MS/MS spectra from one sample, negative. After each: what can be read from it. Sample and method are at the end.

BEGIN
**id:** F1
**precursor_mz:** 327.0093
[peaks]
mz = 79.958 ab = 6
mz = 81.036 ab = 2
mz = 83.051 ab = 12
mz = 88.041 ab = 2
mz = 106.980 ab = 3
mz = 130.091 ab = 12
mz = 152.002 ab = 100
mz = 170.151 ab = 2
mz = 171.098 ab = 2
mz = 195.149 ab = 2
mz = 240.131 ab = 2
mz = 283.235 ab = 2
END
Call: Formula candidates: C12H11N2O5S2- 0.37. The spectrum may be mixed. Retention 3.0 min.

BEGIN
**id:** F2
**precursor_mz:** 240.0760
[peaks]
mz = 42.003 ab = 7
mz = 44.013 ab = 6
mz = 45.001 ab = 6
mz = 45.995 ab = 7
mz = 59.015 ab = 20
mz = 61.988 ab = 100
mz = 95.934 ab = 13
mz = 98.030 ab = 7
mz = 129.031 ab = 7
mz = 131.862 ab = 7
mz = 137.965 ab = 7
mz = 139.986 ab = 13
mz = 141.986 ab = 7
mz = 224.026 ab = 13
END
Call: Fragments with one fitting formula: 59.015 C2H3O2-. Retention 3.0 min.

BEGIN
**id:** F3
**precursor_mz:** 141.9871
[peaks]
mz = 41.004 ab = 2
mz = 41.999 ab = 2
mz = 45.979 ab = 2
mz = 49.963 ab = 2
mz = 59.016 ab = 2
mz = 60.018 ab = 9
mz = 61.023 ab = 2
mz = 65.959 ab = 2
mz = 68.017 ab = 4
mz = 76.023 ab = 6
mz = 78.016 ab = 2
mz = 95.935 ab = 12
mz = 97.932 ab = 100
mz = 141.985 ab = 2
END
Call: Likely inorganic or metal-containing ion. Retention 3.0 min.

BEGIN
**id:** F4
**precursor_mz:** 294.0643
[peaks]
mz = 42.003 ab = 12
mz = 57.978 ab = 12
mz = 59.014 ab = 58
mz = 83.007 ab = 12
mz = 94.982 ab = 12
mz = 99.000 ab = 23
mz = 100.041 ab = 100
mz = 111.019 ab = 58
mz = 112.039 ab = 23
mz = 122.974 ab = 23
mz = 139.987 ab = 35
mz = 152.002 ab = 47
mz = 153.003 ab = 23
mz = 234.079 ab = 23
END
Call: Fragments with one fitting formula: 111.019 C4H3N2O2-, 100.041 C4H6NO2-, 59.014 C2H3O2-. Retention 3.0 min.

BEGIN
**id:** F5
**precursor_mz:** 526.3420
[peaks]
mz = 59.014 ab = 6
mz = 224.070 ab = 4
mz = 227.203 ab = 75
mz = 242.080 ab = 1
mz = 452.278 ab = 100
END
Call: Fragments with one fitting formula: 59.014 C2H3O2-. Formula candidates: C28H48NO8- 0.19. Retention 3.0 min.

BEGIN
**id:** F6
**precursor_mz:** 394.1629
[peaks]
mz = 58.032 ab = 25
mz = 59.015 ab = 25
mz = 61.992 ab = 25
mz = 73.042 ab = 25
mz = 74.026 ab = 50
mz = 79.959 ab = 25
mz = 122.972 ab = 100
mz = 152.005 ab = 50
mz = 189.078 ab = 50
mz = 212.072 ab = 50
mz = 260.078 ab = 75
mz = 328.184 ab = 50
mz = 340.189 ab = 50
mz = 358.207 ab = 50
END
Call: Fragments with one fitting formula: 74.026 C2H4NO2-, 73.042 C2H5N2O-, 59.015 C2H3O2-. Often a marker: 74.026 (glycinate); isomers are possible. Retention 3.0 min.

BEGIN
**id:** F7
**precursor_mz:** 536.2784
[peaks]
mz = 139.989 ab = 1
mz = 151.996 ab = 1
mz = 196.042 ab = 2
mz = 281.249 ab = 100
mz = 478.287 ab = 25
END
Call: Formula candidates: C28H43NO7P- 0.14. Retention 3.0 min.

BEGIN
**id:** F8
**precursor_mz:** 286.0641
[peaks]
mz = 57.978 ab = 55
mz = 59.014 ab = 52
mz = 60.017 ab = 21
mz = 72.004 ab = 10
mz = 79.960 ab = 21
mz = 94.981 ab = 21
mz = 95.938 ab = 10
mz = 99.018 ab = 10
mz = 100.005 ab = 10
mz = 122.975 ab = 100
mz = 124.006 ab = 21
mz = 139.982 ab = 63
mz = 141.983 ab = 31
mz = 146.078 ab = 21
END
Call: Fragments with one fitting formula: 100.005 C3H2NO3-, 59.014 C2H3O2-. Retention 3.0 min.

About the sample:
Source: Haliotis discus hannai
Mass spectrometer: ABI Sciex 5600 TripleTOF
Preparation in this study: Hepatopancreas of three pooled abalones ground in liquid nitrogen, extracted with methanol:acetonitrile:water 2:2:1, dried and reconstituted; HILIC UHPLC (BEH Amide) on TripleTOF 6600, positive and negative mode.
This injection: material: hepatopancreas; treatment: 31 °C acute heat for 3 hours; method: negative ion mode, HILIC; acclimation: 30 °C for 62 days; chromatography: HILIC; Acquity UPLC BEH Amide (100 x 2.1mm, 1.7µm)
Data set: Metabolomics Adaptation of Juvenile Pacific Abalone Haliotis discus hannai to Heat Stress
Accession: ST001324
